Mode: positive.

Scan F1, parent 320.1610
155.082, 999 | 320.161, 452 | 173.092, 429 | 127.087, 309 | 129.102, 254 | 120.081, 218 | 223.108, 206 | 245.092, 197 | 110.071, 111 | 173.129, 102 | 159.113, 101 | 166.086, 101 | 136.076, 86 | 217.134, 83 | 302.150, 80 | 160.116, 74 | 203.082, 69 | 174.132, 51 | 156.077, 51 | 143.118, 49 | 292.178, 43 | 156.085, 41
[M+H]+ of C16H21N3O4; a weak lead is Pro-Gly-Phe, O=C(CNC(=O)C1CCCN1)NC(Cc1ccccc1)C(=O)O or something close to it. Confidence 0.52. tR 1.7 min.
Peak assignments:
- 320.161 = C16H22N3O4+ precursor
- 302.150 = C16H20N3O3+ (H2O lost)
- 245.092 = C13H13N2O3+ (C3H9NO lost)
- 223.108 = C11H15N2O3+ (C5H7NO lost)
- 217.134 = C13H17N2O+
- 203.082 = C11H11N2O2+
- 173.129 = C8H17N2O2+
- 173.092 = C7H13N2O3+
- 166.086 = C9H12NO2+
- 159.113 = C7H15N2O2+
- 156.077 = C6H10N3O2+
- 155.082 = C7H11N2O2+
- 143.118 = C7H15N2O+
- 136.076 = C8H10NO+
- 127.087 = C6H11N2O+
- 110.071 = C5H8N3+
Chance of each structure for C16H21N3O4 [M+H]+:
- Pro-Gly-Phe, O=C(CNC(=O)C1CCCN1)NC(Cc1ccccc1)C(=O)O, p=0.52
- something else, p=0.48

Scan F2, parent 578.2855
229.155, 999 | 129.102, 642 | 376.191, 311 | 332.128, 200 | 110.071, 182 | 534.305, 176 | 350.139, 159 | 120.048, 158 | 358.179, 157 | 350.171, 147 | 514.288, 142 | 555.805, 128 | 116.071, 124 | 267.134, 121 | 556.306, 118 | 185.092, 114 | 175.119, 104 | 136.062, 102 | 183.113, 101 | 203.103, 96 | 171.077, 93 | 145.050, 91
Ion C24H44N5O9S+, likely [M+H]+ of C24H43N5O9S; structure open. A better scan would help confirm this. Confidence 0.77. tR 1.8 min.
Peak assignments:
- 514.288 = C23H40N5O8+ (CH4OS lost)
- 376.191 = C16H30N3O5S+
- 358.179 = C16H28N3O4S+
- 350.171 = C17H24N3O5+
- 350.139 = C13H24N3O6S+
- 332.128 = C13H22N3O5S+
- 267.134 = C13H19N2O4+
- 229.155 = C11H21N2O3+
- 203.103 = C8H15N2O4+
- 185.092 = C8H13N2O3+
- 183.113 = C9H15N2O2+
- 175.119 = C6H15N4O2+
- 171.077 = C7H11N2O3+
- 145.050 = C6H9O4+
- 136.062 = C5H6N5+
- 120.048 = C4H10NOS+
- 116.071 = C5H10NO2+
- 110.071 = C5H8N3+

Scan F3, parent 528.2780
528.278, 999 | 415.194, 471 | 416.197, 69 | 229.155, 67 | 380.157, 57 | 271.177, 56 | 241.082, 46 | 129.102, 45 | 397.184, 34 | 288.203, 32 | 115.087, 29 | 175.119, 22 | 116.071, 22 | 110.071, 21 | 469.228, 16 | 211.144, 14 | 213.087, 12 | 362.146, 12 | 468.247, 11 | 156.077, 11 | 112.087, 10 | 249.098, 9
Ion C22H38N7O8+, likely [M+H]+ of C22H37N7O8; structure open. Confidence 0.78. tR 1.8 min.
Peak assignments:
- 528.278 = C22H38N7O8+ precursor
- 415.194 = C16H27N6O7+
- 397.184 = C16H25N6O6+
- 380.157 = C16H22N5O6+
- 288.203 = C12H26N5O3+
- 271.177 = C12H23N4O3+
- 241.082 = C10H13N2O5+
- 229.155 = C11H21N2O3+
- 175.119 = C6H15N4O2+
- 116.071 = C5H10NO2+
- 115.087 = C5H11N2O+
- 110.071 = C5H8N3+

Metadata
Organism: Flavobacterium sp. FV08
Mass spectrometer: Q Exactive
Study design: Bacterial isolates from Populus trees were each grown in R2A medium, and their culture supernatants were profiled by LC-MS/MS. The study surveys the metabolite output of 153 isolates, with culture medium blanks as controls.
Strain: Flavobacterium sp. FV08
Material: culture supernatant
Method: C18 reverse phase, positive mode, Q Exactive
Medium: R2A
Extract: methanol-water (1:1)
Data set: Populus trees 153 microbial isolates
